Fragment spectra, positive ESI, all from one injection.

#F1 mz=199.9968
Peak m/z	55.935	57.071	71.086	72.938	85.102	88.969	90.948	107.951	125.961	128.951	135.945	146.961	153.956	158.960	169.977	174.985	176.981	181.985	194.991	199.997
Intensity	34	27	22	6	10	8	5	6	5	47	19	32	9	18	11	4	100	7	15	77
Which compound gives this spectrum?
Likely inorganic or metal-containing ion. Confidence 0.80. RT = 321 s

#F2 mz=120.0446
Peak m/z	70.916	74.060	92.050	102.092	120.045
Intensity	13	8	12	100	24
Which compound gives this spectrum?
Ion formula probably C7H6NO+. This spectrum alone may not be enough to confirm it. RT = 316 s

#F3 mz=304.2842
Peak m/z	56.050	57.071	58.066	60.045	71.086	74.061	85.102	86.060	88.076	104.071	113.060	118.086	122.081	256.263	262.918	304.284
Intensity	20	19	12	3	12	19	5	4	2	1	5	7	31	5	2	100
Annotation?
C17H38NO3+; most likely C17H37NO3 as [M+H]+. No structure assigned. Class: Organonitrogen compounds. Confidence 0.83. RT = 327 s.
Fragment ions: 304.284 C17H38NO3+ (precursor) | 256.263 C16H34NO+ (loss of CH4O2) | 122.081 C4H12NO3+ (loss of C13H26) | 118.086 C5H12NO2+ (loss of C12H26O) | 113.060 C6H9O2+ (loss of C11H29NO) | 104.071 C4H10NO2+ | 88.076 C4H10NO+ | 86.060 C4H8NO+ | 85.102 C6H13+ | 74.061 C3H8NO+ | 71.086 C5H11+ | 60.045 C2H6NO+ | 58.066 C3H8N+ | 57.071 C4H9+ | 56.050 C3H6N+
Candidates for C17H37NO3 [M+H]+, with the chance of each: 49% N,N-bis(2-hydroxyethyl)tridecan-1-amine oxide, CCCCCCCCCCCCC[N+]([O-])(CCO)CCO | 51% not listed

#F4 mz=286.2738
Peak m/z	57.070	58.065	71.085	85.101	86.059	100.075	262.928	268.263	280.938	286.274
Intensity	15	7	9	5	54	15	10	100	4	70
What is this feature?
C17H36NO2+; most likely C17H35NO2 as [M+H]+. No structure assigned. Confidence 0.89. RT = 329 s.
Fragment ions: 286.274 C17H36NO2+ (precursor) | 268.263 C17H34NO+ (loss of H2O) | 86.059 C4H8NO+ | 85.101 C6H13+ | 71.085 C5H11+ | 58.065 C3H8N+ | 57.070 C4H9+

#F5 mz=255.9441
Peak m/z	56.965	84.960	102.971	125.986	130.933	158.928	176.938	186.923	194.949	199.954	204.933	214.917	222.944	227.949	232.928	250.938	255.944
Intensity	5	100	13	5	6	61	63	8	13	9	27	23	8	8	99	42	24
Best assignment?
Likely inorganic or metal-containing ion. Confidence 0.80. RT = 315 s

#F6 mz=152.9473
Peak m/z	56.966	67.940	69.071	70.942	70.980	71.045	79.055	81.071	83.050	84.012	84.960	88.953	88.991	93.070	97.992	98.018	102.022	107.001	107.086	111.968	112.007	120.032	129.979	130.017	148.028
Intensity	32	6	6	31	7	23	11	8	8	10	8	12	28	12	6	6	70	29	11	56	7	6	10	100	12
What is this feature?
Formula: undetermined. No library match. RT = 319 s

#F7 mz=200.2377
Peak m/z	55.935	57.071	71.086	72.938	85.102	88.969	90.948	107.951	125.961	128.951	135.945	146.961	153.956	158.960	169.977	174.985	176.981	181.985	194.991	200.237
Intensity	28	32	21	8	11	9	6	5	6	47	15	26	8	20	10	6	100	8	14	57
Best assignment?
Ion formula probably C13H30N+. This spectrum alone may not be enough to confirm it. Much of the strong signal is not assigned to this ion. RT = 319 s

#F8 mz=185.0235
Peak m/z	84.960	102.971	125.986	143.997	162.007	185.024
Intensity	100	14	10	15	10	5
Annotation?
Reads as calcium adduct ion (CaC5H9N2O3+). Confidence 0.93. RT = 325 s

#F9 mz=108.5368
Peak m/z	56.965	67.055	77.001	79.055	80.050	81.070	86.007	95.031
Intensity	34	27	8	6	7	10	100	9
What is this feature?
Formula: undetermined. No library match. RT = 317 s

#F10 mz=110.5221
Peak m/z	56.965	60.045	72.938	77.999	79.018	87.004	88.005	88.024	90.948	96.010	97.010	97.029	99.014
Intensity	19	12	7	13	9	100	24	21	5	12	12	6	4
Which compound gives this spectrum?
Formula: undetermined. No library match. RT = 323 s

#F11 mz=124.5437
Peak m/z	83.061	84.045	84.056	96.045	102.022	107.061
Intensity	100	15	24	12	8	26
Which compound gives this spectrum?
Formula: undetermined. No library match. RT = 323 s

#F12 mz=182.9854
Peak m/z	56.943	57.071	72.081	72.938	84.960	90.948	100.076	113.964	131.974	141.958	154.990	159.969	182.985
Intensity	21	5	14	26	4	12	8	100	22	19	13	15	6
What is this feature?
Likely inorganic or metal-containing ion. Confidence 0.80. RT = 322 s

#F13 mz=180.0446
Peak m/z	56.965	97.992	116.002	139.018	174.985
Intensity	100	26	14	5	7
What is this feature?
Reads as calcium adduct ion (CaC6H10N3O+). Confidence 0.59. RT = 315 s

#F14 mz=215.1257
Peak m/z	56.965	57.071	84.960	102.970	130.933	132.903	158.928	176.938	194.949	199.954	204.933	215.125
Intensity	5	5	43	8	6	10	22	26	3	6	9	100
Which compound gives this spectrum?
Likely inorganic or metal-containing ion. Confidence 0.80. RT = 327 s

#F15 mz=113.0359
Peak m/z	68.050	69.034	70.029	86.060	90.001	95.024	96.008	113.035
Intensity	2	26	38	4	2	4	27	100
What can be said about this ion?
Tentatively Uracil, O=c1cc[nH]c(=O)[nH]1 (C4H4N2O2, [M+H]+). Confidence 0.52. RT = 328 s.
Fragment ions: 113.035 C4H5N2O2+ (precursor) | 96.008 C4H2NO2+ (loss of NH3) | 95.024 C4H3N2O+ (loss of H2O) | 70.029 C3H4NO+ (loss of HNCO)
Candidates for C4H4N2O2 [M+H]+, with the chance of each: 52% Uracil, O=c1cc[nH]c(=O)[nH]1 | 48% not listed

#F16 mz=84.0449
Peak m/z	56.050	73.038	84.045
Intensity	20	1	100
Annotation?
C4H6NO+; most likely C4H5NO as [M+H]+. No structure assigned. This scan alone may not settle the call. Confidence 0.75. RT = 326 s.
Fragment ions: 84.045 C4H6NO+ (precursor) | 56.050 C3H6N+ (loss of CO)

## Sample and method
Acquired on: Q Exactive Plus
Study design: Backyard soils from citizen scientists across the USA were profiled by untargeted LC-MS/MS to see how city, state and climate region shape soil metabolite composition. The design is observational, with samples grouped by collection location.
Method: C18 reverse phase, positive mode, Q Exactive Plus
Material: backyard soil
State: OK
Setting: city: Oklahoma City
Extract: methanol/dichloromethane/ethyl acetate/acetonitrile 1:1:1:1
Project: Universtiy of Oklahoma USA soils 2019
